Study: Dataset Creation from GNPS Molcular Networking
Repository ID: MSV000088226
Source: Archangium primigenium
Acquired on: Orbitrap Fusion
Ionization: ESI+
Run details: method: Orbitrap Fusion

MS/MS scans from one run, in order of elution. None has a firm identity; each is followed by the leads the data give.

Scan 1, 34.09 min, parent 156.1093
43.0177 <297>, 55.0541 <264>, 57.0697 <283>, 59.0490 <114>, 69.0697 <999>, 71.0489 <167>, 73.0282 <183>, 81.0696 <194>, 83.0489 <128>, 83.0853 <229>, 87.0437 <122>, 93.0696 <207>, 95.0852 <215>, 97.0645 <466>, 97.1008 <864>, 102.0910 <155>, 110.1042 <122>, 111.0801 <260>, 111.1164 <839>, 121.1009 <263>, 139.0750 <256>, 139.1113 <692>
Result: C9H15O2+; most likely C9H14O2 as [M+H]+. No structure assigned. What was isolated is the M+1 isotope of that ion. (p = 0.91)

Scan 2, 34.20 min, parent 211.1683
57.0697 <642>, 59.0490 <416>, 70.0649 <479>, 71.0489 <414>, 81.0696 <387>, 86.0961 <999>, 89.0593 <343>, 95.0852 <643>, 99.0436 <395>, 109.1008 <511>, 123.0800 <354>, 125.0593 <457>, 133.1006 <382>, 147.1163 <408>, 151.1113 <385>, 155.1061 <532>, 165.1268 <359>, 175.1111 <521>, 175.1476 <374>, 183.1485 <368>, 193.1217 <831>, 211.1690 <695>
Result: Precursor loses 2 H2O to 175.1476, C2H6O to 165.1268, C4H8 to 155.1061. Low-mass fragments fit 165.1268 C11H17O+, 155.1061 C9H15O2+, 151.1113 C10H15O+, 125.0593 C7H9O2+, 123.0800 C8H11O+, 109.1008 C8H13+, 99.0436 C5H7O2+, 95.0852 C7H11+, 89.0593 C4H9O2+, 81.0696 C6H9+, 71.0489 C4H7O+, 59.0490 C3H7O+, 57.0697 C4H9+. Often a marker: 89.0593 (polyethylene glycol unit); isomers are possible. Formula: undetermined. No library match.

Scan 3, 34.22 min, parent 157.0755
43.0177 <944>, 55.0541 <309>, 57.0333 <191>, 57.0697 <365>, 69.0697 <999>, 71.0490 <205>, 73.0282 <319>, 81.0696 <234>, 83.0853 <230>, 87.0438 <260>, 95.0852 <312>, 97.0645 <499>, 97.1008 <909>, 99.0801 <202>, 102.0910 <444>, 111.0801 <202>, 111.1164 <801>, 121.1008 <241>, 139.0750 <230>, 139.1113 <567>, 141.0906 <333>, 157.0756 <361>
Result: Low-mass fragments fit 55.0541 C4H7+. Formula: undetermined. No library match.

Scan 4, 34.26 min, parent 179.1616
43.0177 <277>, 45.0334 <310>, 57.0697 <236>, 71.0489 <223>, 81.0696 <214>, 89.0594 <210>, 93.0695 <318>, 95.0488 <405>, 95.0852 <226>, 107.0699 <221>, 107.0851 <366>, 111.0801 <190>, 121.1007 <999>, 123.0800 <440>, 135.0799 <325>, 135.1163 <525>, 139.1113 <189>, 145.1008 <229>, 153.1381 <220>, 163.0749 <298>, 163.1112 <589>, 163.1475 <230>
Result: Formula: undetermined. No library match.

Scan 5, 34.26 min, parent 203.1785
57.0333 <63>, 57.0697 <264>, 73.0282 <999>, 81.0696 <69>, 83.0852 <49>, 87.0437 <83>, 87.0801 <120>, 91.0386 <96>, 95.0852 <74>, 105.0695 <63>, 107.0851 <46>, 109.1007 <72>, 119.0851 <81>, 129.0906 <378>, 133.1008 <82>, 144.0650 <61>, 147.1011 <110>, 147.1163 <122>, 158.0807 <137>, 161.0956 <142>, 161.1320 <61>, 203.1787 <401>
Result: Tentative composition C15H23+. Some main peaks are unassigned, so the spectrum may be mixed.

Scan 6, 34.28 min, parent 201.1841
57.0333 <62> <C3H5O+ loss of C9H20O>, 57.0697 <283> <C4H9+ loss of C8H16O2>, 59.0490 <44> <C3H7O+ loss of C9H18O>, 73.0282 <999> <C3H5O2+ loss of C9H20>, 81.0696 <67> <C6H9+ loss of C6H16O2>, 83.0853 <42> <C6H11+ loss of C6H14O2>, 87.0437 <82> <C4H7O2+ loss of C8H18>, 87.0801 <139> <C5H11O+ loss of C7H14O>, 91.0386 <114>, 95.0852 <81> <C7H11+ loss of C5H14O2>, 105.0695 <52>, 107.0851 <44> <C8H11+ loss of C4H14O2>, 109.1007 <67> <C8H13+ loss of C4H12O2>, 119.0851 <74>, 129.0906 <397> <C7H13O2+ loss of C5H12>, 133.1008 <79>, 144.0650 <63>, 147.1011 <113>, 147.1164 <128>, 158.0807 <133>, 161.0956 <142>, 161.1320 <66>
Result: C12H25O2+; most likely C12H24O2 as [M+H]+. No structure assigned. (p = 0.70)

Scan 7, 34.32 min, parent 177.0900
43.0177 <313> <C2H3O+ loss of C9H10O>, 45.0334 <219> <C2H5O+ loss of C9H8O>, 59.0490 <999> <C3H7O+ loss of C8H6O>, 60.0442 <209>, 73.0282 <226> <C3H5O2+ loss of C8H8>, 91.0538 <211> <C7H7+ loss of C4H6O2>, 93.0695 <180> <C7H9+ loss of C4H4O2>, 101.0593 <337> <C5H9O2+ loss of C6H4>, 107.0851 <237> <C8H11+ loss of C3H2O2>, 116.0702 <432>, 119.0851 <159> <C9H11+ loss of C2H2O2>, 121.1008 <278> <C9H13+ loss of C2O2>, 130.0495 <212>, 130.0858 <568>, 133.1007 <162> <C10H13+ loss of CO2>, 134.0807 <212>, 135.1164 <188>, 136.0752 <240>, 149.0229 <684>, 159.0798 <334> <C11H11O+ loss of H2O>, 159.1163 <391>, 177.0905 <495> <C11H13O2+ (precursor)>
Result: C11H13O2+; most likely C11H12O2 as [M+H]+. No structure assigned. (p = 0.78)

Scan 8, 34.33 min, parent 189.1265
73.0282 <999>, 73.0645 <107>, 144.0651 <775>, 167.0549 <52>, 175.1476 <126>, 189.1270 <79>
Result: Tentative composition C13H17O+. This spectrum alone may not be enough to confirm it. Some main peaks are unassigned, so the spectrum may be mixed.

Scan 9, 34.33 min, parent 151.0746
43.0177 <262> <C2H3O+ loss of C7H8O>, 43.0541 <68> <C3H7+ loss of C6H4O2>, 45.0334 <715> <C2H5O+ loss of C7H6O>, 59.0490 <139> <C3H7O+ loss of C6H4O>, 73.0645 <47>, 74.0679 <44>, 81.0696 <140> <C6H9+ loss of C3H2O2>, 89.0593 <458>, 91.0538 <38>, 93.0695 <113> <C7H9+ loss of C2H2O2>, 95.0487 <50> <C6H7O+ loss of C3H4O>, 95.0851 <108> <C7H11+ loss of C2O2>, 105.0695 <71> <C8H9+ loss of CH2O2>, 107.0851 <290> <C8H11+ loss of CO2>, 109.0644 <999> <C7H9O+ loss of C2H2O>, 109.1007 <271>, 121.1007 <34>, 122.0596 <64>, 123.0800 <260> <C8H11O+ loss of CO>, 123.1163 <235>, 133.1007 <163>, 151.0749 <133> <C9H11O2+ (precursor)>
Result: C9H11O2+; most likely C9H10O2 as [M+H]+. No structure assigned. (p = 0.84).
Possible structures for C9H10O2 [M+H]+ (probability): p-Tolyl acetate, CC(=O)Oc1ccc(C)cc1: 0.04; Acetoanisole, COc1ccc(C(C)=O)cc1: 0.04; o-Tolyl acetate, CC(=O)Oc1ccccc1C: 0.04; not listed: 0.88

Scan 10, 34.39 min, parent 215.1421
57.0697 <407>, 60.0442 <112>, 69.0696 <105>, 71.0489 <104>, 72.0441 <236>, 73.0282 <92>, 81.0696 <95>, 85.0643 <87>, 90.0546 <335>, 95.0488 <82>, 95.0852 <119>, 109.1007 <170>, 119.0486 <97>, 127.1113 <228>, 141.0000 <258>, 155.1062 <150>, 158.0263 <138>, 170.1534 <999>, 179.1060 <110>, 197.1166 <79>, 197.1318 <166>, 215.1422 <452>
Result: Tentative composition C15H19O+. Some main peaks are unassigned, so the spectrum may be mixed.

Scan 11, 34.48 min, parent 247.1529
57.0333 <183> <C3H5O+ loss of C9H18O4>, 57.0697 <301> <C4H9+ loss of C8H14O5>, 59.0490 <953> <C3H7O+ loss of C9H16O4>, 69.0697 <148> <C5H9+ loss of C7H14O5>, 73.0281 <337> <C3H5O2+ loss of C9H18O3>, 87.0438 <150> <C4H7O2+ loss of C8H16O3>, 89.0593 <171> <C4H9O2+ loss of C8H14O3>, 97.0644 <228> <C6H9O+ loss of C6H14O4>, 101.0593 <283> <C5H9O2+ loss of C7H14O3>, 109.1008 <85> <C8H13+ loss of C4H10O5>, 115.0749 <556> <C6H11O2+ loss of C6H12O3>, 118.0772 <132> <C9H10+•>, 119.0851 <87> <C9H11+ loss of C3H12O5>, 144.0649 <173>, 145.1008 <87> <C11H13+ loss of CH10O5>, 161.0956 <999> <C11H13O+ loss of CH10O4>, 189.1268 <243>, 191.1060 <87>, 193.1217 <736> <C12H17O2+ loss of 3 H2O>, 203.1427 <197>, 207.1371 <105>, 231.1371 <349>
Result: C12H23O5+; most likely C12H22O5 as [M+H]+. No structure assigned. (p = 0.85)

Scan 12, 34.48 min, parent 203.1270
57.0333 <62> <C3H5O+ loss of C7H14O3>, 57.0697 <277> <C4H9+ loss of C6H10O4>, 59.0490 <47> <C3H7O+ loss of C7H12O3>, 73.0281 <999> <C3H5O2+ loss of C7H14O2>, 81.0696 <64> <C6H9+ loss of C4H10O4>, 83.0852 <51> <C6H11+ loss of C4H8O4>, 87.0438 <92> <C4H7O2+ loss of C6H12O2>, 87.0801 <125> <C5H11O+ loss of C5H8O3>, 91.0386 <106> <C3H7O3+ loss of C7H12O>, 95.0851 <87> <C7H11+ loss of C3H8O4>, 105.0694 <70> <C8H9+ loss of C2H10O4>, 107.0851 <49> <C8H11+ loss of C2H8O4>, 109.1008 <72> <C8H13+ loss of C2H6O4>, 119.0851 <74> <C9H11+ loss of CH8O4>, 129.0905 <397> <C7H13O2+ loss of C3H6O2>, 133.1007 <80>, 144.0650 <52>, 147.1011 <110> <C7H15O3+ loss of C3H4O>, 147.1164 <138>, 158.0807 <118>, 161.0956 <151>, 161.1318 <65>
Result: C10H19O4+; most likely C10H18O4 as [M+H]+. No structure assigned. (p = 0.86)

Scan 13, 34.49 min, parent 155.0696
43.0177 <243> <C2H3O+ loss of C6H8O2>, 57.0333 <122> <C3H5O+ loss of C5H6O2>, 57.0697 <99> <C4H9+ loss of C4H2O3>, 67.0540 <194> <C5H7+ loss of C3H4O3>, 69.0697 <91> <C5H9+ loss of C3H2O3>, 71.0489 <253> <C4H7O+ loss of C4H4O2>, 81.0696 <183> <C6H9+ loss of C2H2O3>, 85.0645 <160> <C5H9O+ loss of C3H2O2>, 93.0695 <305> <C7H9+ loss of CH2O3>, 95.0488 <94> <C6H7O+ loss of C2H4O2>, 95.0852 <397>, 97.0644 <104> <C6H9O+ loss of C2H2O2>, 98.9838 <98>, 99.0437 <76> <C5H7O2+ loss of C3H4O>, 109.0644 <97> <C7H9O+ loss of CH2O2>, 109.1008 <999>, 111.0800 <126> <C7H11O+ loss of CO2>, 113.0705 <84>, 113.0957 <73>, 137.0957 <338>, 137.1321 <107>, 155.0698 <110> <C8H11O3+ (precursor)>
Result: C8H11O3+; most likely C8H10O3 as [M+H]+. No structure assigned. (p = 0.79)

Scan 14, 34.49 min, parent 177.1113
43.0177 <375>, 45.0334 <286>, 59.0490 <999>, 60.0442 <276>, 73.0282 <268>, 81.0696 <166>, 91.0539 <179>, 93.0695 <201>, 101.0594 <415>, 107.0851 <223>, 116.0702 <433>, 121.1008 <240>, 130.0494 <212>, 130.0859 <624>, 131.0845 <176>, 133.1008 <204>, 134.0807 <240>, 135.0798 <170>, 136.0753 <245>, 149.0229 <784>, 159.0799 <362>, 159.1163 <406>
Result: C8H17O4+; most likely C8H16O4 as [M+H]+. No structure assigned.

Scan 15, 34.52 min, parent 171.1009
43.0177 <186> <C2H3O+ loss of C7H12O2>, 57.0333 <139> <C3H5O+ loss of C6H10O2>, 57.0697 <258> <C4H9+ loss of C5H6O3>, 59.0490 <193> <C3H7O+ loss of C6H8O2>, 60.0442 <242>, 67.0541 <999> <C5H7+ loss of C4H8O3>, 69.0697 <230> <C5H9+ loss of C4H6O3>, 71.0489 <144> <C4H7O+ loss of C5H8O2>, 73.0281 <141> <C3H5O2+ loss of C6H10O>, 85.0645 <147> <C5H9O+ loss of C4H6O2>, 93.0696 <210> <C7H9+ loss of C2H6O3>, 95.0488 <515> <C6H7O+ loss of C3H8O2>, 95.0852 <332> <C7H11+ loss of C2H4O3>, 99.0438 <128> <C5H7O2+ loss of C4H8O>, 109.1008 <226> <C8H13+ loss of CH2O3>, 111.0437 <144> <C6H7O2+ loss of C3H8O>, 113.0594 <270> <C6H9O2+ loss of C3H6O>, 127.0750 <135> <C7H11O2+ loss of C2H4O>, 131.0853 <212>, 145.1008 <158>, 155.0698 <187> <C8H11O3+ loss of CH4>, 155.1063 <326>
Result: C9H15O3+; most likely C9H14O3 as [M+H]+. No structure assigned. (p = 0.86)

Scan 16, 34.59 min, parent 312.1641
57.0697 <39>, 59.0489 <77> <C3H7O+>, 69.0697 <32>, 73.0282 <999> <C3H5O2+>, 87.0438 <31>, 89.0594 <394> <C4H9O2+>, 91.0539 <83> <C7H7+>, 97.1010 <35>, 101.0594 <36>, 133.0855 <369> <C6H13O3+ loss of C6H13NO5>, 149.0229 <37>, 151.0961 <37>, 177.1117 <75> <C8H17O4+ loss of C4H9NO4>, 239.1483 <411> <C10H23O6+ loss of C2H3NO2>, 240.1519 <36>
Result: C12H26NO8+; most likely C12H22O8 as [M+NH4]+. No structure assigned. (p = 0.76).
Possible structures for C12H22O8 [M+NH4]+ (probability): O=COCCOCCOCCOCCOCCOC=O (in silico): 0.14; O=C(O)CCOCCOCCOCCOCCC(=O)O: 0.07; not listed: 0.79

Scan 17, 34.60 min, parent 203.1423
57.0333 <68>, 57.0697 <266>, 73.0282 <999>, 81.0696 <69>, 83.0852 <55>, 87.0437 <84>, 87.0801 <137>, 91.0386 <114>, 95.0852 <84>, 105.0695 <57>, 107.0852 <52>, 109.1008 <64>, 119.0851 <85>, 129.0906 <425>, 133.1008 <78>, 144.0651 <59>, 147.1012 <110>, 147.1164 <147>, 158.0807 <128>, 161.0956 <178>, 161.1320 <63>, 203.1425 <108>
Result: Ion formula C14H19O+; adduct and structure open. Some main peaks are unassigned, so the spectrum may be mixed.

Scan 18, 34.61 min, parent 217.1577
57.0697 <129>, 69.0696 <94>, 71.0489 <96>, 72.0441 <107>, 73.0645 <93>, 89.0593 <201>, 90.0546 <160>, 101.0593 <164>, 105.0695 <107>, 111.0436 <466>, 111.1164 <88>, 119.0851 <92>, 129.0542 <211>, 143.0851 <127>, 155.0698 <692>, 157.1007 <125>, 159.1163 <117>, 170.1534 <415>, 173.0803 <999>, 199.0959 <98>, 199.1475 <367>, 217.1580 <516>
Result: Tentative composition C15H21O+. Some main peaks are unassigned, so the spectrum may be mixed.

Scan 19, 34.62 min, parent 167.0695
43.0178 <677> <C2H3O+ loss of C7H8O2>, 55.0541 <578> <C4H7+ loss of C5H4O3>, 57.0698 <272>, 59.0490 <338> <C3H7O+ loss of C6H4O2>, 69.0697 <786> <C5H9+ loss of C4H2O3>, 73.0646 <698>, 81.0697 <261> <C6H9+ loss of C3H2O3>, 83.0853 <391> <C6H11+ loss of C3O3>, 93.0696 <286> <C7H9+ loss of C2H2O3>, 97.0645 <237> <C6H9O+ loss of C3H2O2>, 97.1009 <283>, 105.0331 <498> <C7H5O+ loss of C2H6O2>, 107.0852 <951>, 109.0645 <575> <C7H9O+ loss of C2H2O2>, 111.0801 <248> <C7H11O+ loss of C2O2>, 121.1008 <999>, 123.0800 <239> <C8H11O+ loss of CO2>, 125.0957 <383>, 149.0445 <444>, 149.0957 <584>, 149.1321 <303>, 167.0699 <323> <C9H11O3+ (precursor)>
Result: C9H11O3+; most likely C9H10O3 as [M+H]+. No structure assigned. (p = 0.98)

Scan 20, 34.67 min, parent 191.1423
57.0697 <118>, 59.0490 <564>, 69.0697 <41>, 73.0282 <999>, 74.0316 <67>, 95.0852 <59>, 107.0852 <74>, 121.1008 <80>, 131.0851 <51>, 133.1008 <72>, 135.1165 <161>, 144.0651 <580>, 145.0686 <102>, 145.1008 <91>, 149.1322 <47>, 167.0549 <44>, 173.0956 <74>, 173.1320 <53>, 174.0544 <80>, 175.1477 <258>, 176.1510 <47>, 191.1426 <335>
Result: Ion formula C13H19O+; adduct and structure open.

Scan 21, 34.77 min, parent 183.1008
43.0177 <116> <C2H3O+ loss of C8H12O2>, 57.0333 <98> <C3H5O+ loss of C7H10O2>, 57.0697 <134> <C4H9+ loss of C6H6O3>, 69.0697 <112> <C5H9+ loss of C5H6O3>, 71.0489 <271> <C4H7O+ loss of C6H8O2>, 81.0696 <112> <C6H9+ loss of C4H6O3>, 85.0645 <77> <C5H9O+ loss of C5H6O2>, 95.0852 <213> <C7H11+ loss of C3H4O3>, 98.9838 <999>, 105.0331 <349> <C7H5O+ loss of C3H10O2>, 109.1008 <177> <C8H13+ loss of C2H2O3>, 123.0800 <209> <C8H11O+ loss of C2H4O2>, 123.1164 <164>, 127.0151 <843>, 127.1113 <127> <C8H15O+ loss of C2O2>, 137.0957 <114> <C9H13O+ loss of CH2O2>, 137.1320 <93>, 155.0463 <351>, 165.0905 <198> <C10H13O2+ loss of H2O>, 165.1269 <91>, 165.1631 <75>, 183.1011 <210> <C10H15O3+ (precursor)>
Result: C10H15O3+; most likely C10H14O3 as [M+H]+. No structure assigned. (p = 0.77)

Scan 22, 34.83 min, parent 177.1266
43.0177 <236> <C2H3O+ loss of C10H14>, 45.0334 <195> <C2H5O+ loss of C10H12>, 59.0490 <721> <C3H7O+ loss of C9H10>, 60.0442 <206>, 73.0282 <158>, 81.0696 <123> <C6H9+ loss of C6H8O>, 91.0539 <160> <C7H7+ loss of C5H10O>, 93.0696 <120> <C7H9+ loss of C5H8O>, 101.0594 <218>, 107.0851 <172> <C8H11+ loss of C4H6O>, 116.0703 <171>, 121.1009 <218> <C9H13+ loss of C3H4O>, 130.0859 <221>, 133.1008 <171> <C10H13+ loss of C2H4O>, 135.0799 <113> <C9H11O+ loss of C3H6>, 135.1165 <127> <C10H15+ loss of C2H2O>, 136.0753 <210>, 149.0229 <533>, 159.0798 <251>, 159.1164 <345> <C12H15+ loss of H2O>, 162.1271 <127>, 177.1269 <999> <C12H17O+ (precursor)>
Result: C12H17O+; most likely C12H16O as [M+H]+. No structure assigned. (p = 0.78)
